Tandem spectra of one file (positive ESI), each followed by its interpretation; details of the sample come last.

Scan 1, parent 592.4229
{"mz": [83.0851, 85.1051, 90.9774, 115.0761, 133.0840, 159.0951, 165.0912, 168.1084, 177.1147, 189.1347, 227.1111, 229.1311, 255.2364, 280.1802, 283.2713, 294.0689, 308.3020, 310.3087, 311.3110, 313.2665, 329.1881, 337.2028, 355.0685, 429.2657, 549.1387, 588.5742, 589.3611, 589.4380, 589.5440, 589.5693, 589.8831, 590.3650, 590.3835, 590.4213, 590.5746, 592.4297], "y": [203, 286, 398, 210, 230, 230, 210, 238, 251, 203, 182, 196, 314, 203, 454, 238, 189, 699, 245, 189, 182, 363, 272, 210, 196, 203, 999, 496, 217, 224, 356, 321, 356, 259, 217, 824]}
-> Small ions: 115.0761 C6H11O2+, 83.0851 C6H11+. Observed at 571 s.

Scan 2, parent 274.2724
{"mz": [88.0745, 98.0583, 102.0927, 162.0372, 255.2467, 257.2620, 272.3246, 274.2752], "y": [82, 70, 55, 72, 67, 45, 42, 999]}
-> Best ion formula, uncertain: C16H36NO2+. A better scan would help confirm this. Observed at 580 s.

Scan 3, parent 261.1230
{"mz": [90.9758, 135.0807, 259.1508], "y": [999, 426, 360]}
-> Best ion formula, uncertain: C14H17N2O3+. A better scan would help confirm this. Observed at 608 s.

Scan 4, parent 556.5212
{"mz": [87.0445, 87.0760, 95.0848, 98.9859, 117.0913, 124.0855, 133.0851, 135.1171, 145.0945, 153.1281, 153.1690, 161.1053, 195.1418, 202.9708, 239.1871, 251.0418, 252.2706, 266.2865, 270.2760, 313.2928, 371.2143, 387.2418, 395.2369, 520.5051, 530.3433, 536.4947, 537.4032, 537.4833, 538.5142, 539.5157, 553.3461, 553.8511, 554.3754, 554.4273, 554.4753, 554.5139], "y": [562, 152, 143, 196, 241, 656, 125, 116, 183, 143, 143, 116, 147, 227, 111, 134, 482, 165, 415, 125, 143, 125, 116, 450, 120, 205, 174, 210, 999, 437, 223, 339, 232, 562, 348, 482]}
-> Small ions: 135.1171 C10H15+, 117.0913 C6H13O2+, 95.0848 C7H11+, 87.0445 C4H7O2+. Observed at 561 s.

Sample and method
Organism or sample type: Homo sapiens
Instrument: maXis impact HD
Sample: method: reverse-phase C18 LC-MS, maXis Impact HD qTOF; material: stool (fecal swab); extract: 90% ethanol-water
Study: American Gut Phase 1 - Metabolomics
